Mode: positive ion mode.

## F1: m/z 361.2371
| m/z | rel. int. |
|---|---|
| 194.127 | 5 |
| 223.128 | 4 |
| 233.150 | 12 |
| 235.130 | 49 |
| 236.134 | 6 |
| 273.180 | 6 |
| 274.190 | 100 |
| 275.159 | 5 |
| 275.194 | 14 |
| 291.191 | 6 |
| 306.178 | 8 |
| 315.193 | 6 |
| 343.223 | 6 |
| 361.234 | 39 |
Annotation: Ion C20H34NaO4+, likely [M+Na]+ of C20H34O4; structure open. Confidence 0.75. Elutes at 7.6 min.
Assigned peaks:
- m/z 361.234 precursor
- m/z 343.223 C20H32NaO3+
- m/z 315.193 C18H28NaO3+
- m/z 291.191 C16H28NaO3+
- m/z 275.159 C15H24NaO3+
- m/z 273.180 C16H26NaO2+
- m/z 233.150 C13H22NaO2+
- m/z 223.128 C11H20NaO3+

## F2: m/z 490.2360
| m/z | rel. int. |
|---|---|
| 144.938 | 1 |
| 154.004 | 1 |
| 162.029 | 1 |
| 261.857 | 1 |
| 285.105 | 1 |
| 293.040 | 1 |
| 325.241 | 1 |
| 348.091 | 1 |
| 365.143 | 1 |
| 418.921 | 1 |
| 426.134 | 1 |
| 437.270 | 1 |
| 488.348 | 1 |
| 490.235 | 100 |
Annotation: Tentative composition C25H38ClNNaO5+. Another ion of the same compound would help confirm this. Elutes at 6.5 min.

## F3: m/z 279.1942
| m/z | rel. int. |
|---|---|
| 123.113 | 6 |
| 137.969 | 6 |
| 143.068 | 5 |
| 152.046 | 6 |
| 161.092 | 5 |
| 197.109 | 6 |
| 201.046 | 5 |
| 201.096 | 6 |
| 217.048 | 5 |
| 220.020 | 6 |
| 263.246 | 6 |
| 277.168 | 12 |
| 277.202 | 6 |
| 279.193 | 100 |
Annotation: Tentative composition C17H27O3+. A better scan would help confirm this. Elutes at 6.4 min.

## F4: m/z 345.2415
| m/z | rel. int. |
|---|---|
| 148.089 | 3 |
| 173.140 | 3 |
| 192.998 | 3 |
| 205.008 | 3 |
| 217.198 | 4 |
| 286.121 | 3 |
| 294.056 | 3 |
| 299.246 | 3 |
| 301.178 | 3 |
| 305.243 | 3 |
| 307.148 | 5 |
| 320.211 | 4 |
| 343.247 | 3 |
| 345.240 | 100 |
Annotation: Tentative composition C22H33O3+. A better scan would help confirm this. Elutes at 7.3 min.

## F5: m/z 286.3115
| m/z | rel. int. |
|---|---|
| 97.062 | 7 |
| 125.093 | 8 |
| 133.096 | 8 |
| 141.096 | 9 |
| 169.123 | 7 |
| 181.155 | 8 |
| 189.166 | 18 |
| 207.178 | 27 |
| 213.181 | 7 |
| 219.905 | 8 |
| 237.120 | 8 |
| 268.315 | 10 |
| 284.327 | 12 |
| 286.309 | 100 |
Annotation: Tentative composition C18H40NO+. A better scan would help confirm this. Elutes at 7.7 min.

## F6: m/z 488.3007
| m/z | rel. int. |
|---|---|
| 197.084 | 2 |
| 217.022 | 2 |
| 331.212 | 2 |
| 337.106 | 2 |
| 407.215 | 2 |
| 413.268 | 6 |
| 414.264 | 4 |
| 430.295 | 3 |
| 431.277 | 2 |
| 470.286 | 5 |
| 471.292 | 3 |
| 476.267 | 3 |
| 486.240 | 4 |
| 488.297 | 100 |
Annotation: Tentative composition C26H43NNaO6+. A better scan would help confirm this. Confidence 0.87. Elutes at 3.2 min.
Assigned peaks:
- m/z 488.297 precursor
- m/z 470.286 C26H41NNaO5+

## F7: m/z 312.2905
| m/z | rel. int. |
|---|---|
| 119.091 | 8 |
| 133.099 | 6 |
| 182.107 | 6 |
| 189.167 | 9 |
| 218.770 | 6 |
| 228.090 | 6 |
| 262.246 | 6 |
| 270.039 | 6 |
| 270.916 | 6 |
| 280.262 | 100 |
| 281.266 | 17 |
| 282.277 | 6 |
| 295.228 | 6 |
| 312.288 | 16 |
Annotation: Tentative composition C19H38NO2+. Confidence 0.68. Elutes at 6.7 min.
Structure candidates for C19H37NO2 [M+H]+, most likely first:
- methyl 8-(3-octylaziridin-2-yl)octanoate, CCCCCCCCC1NC1CCCCCCCC(=O)OC (11%)
- 7-methoxy-N-(2-methylpropyl)tetradec-4-enamide, CCCCCCCC(CC=CCCC(=O)NCC(C)C)OC (3%)
- other (86%)
Assigned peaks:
- m/z 312.288 precursor
- m/z 282.277 C18H36NO+
- m/z 280.262 C18H34NO+
- m/z 133.099 C10H13+

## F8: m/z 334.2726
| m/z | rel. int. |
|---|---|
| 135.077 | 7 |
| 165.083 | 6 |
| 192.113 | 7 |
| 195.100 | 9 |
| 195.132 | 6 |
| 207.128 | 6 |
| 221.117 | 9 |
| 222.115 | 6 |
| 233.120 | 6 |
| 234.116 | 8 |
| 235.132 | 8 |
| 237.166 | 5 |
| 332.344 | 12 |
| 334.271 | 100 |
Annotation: Tentative composition C19H37NNaO2+. Another ion of the same compound would help confirm this. Elutes at 6.7 min.

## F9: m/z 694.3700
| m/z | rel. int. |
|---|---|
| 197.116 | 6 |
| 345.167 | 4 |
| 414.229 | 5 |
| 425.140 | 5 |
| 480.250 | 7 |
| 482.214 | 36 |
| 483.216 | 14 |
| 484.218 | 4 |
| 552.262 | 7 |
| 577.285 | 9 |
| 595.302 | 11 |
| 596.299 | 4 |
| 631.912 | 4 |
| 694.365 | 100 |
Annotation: [M+Na]+ of C36H53N3O9; a weak lead is palmyramide A, CCCC1OC(=O)C(C(C)C)N=C(O)C(C(C)C)N(C)C(=O)C2CCCN2C(=O)C(Cc2ccccc2)OC(=O)C(C)OC(=O)C1(C)C or something close to it. A better scan would help confirm this. Confidence 0.61. Elutes at 6.6 min.
Structure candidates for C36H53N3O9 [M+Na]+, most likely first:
- palmyramide A, CCCC1OC(=O)C(C(C)C)N=C(O)C(C(C)C)N(C)C(=O)C2CCCN2C(=O)C(Cc2ccccc2)OC(=O)C(C)OC(=O)C1(C)C (29%)
- other (71%)

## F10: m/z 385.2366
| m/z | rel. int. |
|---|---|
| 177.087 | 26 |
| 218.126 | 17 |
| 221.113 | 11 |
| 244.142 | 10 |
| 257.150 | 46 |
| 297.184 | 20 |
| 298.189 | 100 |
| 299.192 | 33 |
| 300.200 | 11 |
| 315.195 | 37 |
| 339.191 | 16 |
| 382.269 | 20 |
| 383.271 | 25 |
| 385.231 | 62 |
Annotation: Tentative composition C22H34NaO4+. A better scan would help confirm this. Confidence 0.70. Elutes at 7.5 min.
Assigned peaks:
- m/z 385.231 precursor
- m/z 339.191 C20H28NaO3+
- m/z 221.113 C11H18NaO3+
- m/z 177.087 C9H14NaO2+

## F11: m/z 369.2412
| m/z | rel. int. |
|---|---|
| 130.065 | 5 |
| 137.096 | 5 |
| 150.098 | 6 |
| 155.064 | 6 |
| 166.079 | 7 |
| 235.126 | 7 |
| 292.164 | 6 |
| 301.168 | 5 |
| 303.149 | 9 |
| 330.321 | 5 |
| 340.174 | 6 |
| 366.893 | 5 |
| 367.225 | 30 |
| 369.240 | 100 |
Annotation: Composition C22H34NaO3+; not identified further. A better scan would help confirm this. Elutes at 7.5 min.

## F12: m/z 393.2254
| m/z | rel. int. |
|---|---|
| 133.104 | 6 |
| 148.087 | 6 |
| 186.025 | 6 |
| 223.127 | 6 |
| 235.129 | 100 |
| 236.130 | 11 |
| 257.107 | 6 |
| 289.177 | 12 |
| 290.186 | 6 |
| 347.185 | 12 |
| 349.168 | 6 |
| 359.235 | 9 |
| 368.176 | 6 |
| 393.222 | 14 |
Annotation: Tentative composition C20H34NaO6+. A better scan would help confirm this. Confidence 0.79. Elutes at 5.5 min.
Assigned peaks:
- m/z 393.222 precursor
- m/z 347.185 C18H28NaO5+
- m/z 235.129 C12H20NaO3+

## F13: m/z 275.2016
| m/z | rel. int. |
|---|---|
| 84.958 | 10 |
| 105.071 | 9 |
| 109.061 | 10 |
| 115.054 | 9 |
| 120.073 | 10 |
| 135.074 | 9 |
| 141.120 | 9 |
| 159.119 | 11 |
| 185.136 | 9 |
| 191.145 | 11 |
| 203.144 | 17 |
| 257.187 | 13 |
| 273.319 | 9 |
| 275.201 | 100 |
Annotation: Tentative composition C18H27O2+. Elutes at 7.6 min.

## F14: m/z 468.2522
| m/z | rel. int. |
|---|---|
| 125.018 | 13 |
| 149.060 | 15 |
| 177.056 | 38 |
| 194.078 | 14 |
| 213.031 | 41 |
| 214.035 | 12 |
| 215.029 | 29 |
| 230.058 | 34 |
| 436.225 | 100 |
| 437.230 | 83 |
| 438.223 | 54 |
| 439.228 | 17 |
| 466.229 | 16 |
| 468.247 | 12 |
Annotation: [M+H]+ of C25H38ClNO5; a weak lead is Malyngamide T, CCCCCCCC(CC=CCCC(=O)NCC(=CCl)Cc1cc(OC)cc(=O)o1)OC or something close to it. Confidence 0.51. Elutes at 6.5 min.
Structure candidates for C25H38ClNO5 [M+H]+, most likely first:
- Malyngamide T, CCCCCCCC(CC=CCCC(=O)NCC(=CCl)Cc1cc(OC)cc(=O)o1)OC (34%)
- other (66%)
Assigned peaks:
- m/z 468.247 precursor
- m/z 436.225 C24H35ClNO4+
- m/z 177.056 C10H9O3+
- m/z 149.060 C9H9O2+

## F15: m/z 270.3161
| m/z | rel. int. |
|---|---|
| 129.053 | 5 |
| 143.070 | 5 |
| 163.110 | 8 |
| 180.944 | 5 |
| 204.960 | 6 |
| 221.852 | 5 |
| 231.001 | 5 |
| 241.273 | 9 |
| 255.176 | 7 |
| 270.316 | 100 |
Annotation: Tentative composition C18H40N+. Elutes at 7.1 min.

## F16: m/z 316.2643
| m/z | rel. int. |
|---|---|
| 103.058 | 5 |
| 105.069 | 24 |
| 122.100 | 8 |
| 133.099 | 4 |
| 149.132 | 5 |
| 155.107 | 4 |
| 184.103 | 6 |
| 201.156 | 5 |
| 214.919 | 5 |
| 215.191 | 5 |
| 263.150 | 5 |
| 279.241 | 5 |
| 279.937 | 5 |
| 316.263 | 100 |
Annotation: Tentative composition C21H34NO+. A better scan would help confirm this. Elutes at 7.7 min.

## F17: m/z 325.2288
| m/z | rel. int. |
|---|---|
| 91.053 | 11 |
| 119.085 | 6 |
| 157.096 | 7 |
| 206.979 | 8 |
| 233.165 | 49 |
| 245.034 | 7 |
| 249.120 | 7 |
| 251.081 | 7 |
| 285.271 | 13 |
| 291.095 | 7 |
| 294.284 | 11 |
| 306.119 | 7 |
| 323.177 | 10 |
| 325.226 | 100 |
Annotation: [M]+ of C21H29N2O; best candidate, uncertain: Denatonium, CC[N+](CC)(CC(=O)Nc1c(C)cccc1C)Cc1ccccc1. Elutes at 2.9 min.

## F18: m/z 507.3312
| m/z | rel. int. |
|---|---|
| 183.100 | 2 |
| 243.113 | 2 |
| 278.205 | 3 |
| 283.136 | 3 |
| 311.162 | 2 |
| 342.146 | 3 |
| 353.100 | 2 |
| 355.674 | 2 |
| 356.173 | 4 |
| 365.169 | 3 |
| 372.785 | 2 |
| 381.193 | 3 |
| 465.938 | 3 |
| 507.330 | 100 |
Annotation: Tentative composition C27H48NaO7+. Another ion of the same compound would help confirm this. Elutes at 6.8 min.

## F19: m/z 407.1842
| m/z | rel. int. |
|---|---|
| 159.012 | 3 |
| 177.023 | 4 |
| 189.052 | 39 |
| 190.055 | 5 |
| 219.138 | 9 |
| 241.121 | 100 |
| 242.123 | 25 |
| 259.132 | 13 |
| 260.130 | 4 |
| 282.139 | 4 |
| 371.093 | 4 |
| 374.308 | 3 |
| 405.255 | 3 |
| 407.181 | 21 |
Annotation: Ion C23H28NaO5+, likely [M+Na]+ of C23H28O5; structure open. Confidence 0.77. Elutes at 7.3 min.
Assigned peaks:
- m/z 407.181 precursor
- m/z 219.138 C14H19O2+
- m/z 189.052 C9H10NaO3+

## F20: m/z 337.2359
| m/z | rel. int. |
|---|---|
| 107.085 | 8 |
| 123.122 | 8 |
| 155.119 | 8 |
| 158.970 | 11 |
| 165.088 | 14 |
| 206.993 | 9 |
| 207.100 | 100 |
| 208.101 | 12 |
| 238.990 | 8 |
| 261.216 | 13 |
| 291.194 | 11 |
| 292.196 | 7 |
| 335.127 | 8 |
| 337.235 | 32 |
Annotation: Ion C18H34NaO4+, likely [M+Na]+ of C18H34O4; structure open. A better scan would help confirm this. Confidence 0.83. Elutes at 6.8 min.
Assigned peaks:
- m/z 337.235 precursor
- m/z 291.194 C16H28NaO3+
- m/z 261.216 C16H30NaO+
- m/z 207.100 C10H16NaO3+
- m/z 165.088 C8H14NaO2+

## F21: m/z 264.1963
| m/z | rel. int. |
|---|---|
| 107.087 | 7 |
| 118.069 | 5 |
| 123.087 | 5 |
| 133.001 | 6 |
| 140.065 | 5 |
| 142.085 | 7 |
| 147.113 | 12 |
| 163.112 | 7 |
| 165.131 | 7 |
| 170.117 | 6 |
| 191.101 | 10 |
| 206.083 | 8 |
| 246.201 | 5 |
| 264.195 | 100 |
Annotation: Tentative composition C16H26NO2+. Elutes at 4.3 min.

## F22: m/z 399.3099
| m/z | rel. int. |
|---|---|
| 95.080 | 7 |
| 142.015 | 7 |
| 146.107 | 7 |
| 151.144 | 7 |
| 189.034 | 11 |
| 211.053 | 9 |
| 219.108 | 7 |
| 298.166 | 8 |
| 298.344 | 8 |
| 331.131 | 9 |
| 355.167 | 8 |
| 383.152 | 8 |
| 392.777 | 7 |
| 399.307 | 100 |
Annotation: Tentative composition C21H44NaO5+. Another ion of the same compound would help confirm this. Elutes at 7.6 min.

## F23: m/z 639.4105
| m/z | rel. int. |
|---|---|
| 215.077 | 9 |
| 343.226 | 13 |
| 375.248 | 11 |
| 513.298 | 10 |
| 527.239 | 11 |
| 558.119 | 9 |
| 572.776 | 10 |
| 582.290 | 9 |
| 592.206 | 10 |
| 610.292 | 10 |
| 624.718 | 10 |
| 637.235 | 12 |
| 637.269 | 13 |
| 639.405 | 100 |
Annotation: Tentative composition C33H60NaO10+. Another ion of the same compound would help confirm this. Elutes at 6.8 min.

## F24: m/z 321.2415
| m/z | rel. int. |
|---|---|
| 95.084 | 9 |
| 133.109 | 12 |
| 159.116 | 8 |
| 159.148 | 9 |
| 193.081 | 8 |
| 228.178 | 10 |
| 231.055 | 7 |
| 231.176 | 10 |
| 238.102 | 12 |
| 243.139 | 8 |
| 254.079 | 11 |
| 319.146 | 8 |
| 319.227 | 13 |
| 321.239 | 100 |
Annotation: Tentative composition C20H33O3+. A better scan would help confirm this. Elutes at 7.4 min.

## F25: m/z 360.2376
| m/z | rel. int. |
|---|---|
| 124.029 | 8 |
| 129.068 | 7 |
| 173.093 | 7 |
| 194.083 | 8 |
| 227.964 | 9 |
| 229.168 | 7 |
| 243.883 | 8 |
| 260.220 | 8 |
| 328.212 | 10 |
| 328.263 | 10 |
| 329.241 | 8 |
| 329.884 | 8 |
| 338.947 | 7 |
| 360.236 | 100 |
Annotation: Tentative composition C22H34NOS+. A better scan would help confirm this. Elutes at 5.3 min.

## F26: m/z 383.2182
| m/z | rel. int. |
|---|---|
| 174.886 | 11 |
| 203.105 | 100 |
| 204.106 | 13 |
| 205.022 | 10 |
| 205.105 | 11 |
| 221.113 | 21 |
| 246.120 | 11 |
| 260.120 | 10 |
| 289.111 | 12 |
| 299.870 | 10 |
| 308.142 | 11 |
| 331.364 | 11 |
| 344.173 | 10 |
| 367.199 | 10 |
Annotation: Tentative composition C22H32NaO4+. A better scan would help confirm this. Confidence 0.87. Elutes at 3.4 min.
Assigned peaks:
- m/z 221.113 C11H18NaO3+

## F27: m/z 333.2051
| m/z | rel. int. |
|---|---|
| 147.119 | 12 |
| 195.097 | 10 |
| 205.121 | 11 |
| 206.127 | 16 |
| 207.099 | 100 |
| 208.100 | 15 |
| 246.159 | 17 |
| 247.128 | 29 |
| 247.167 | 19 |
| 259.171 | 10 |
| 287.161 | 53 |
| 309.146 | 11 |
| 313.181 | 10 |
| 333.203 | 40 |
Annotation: Tentative composition C20H29O4+. Confidence 0.57. Elutes at 5.5 min.
Structure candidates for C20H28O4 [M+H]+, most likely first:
- Cannabichromanon, CCCCCc1cc(O)c2c(c1)OC(C)(C)C(CCC(C)=O)C2=O (38%)
- other (62%)
Assigned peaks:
- m/z 333.203 precursor
- m/z 287.161 C18H23O3+
- m/z 259.171 C17H23O2+
- m/z 247.167 C16H23O2+
- m/z 207.099 C12H15O3+
- m/z 205.121 C13H17O2+

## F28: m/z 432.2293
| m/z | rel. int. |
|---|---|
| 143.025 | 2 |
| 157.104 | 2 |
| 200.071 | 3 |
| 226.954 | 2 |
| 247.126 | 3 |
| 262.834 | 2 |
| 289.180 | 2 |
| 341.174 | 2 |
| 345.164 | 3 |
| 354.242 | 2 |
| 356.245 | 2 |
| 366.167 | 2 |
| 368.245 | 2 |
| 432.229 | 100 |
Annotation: Tentative composition C23H36ClNNaO3+. Another ion of the same compound would help confirm this. Elutes at 6.3 min.

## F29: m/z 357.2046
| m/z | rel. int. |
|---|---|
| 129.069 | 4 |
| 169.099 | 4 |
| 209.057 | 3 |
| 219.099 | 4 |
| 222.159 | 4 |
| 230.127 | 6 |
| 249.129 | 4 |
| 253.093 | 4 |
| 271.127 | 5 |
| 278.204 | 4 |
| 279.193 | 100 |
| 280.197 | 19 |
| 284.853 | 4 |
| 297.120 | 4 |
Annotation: Tentative composition C20H30NaO4+. A better scan would help confirm this. Elutes at 5.8 min.

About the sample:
Organism: Cyanobacteria
Acquired on: maXis
Preparation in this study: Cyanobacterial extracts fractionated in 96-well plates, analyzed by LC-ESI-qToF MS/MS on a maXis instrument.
Method: LC-ESI-qToF MS/MS, maXis
Project: Cyanobacteria
Repository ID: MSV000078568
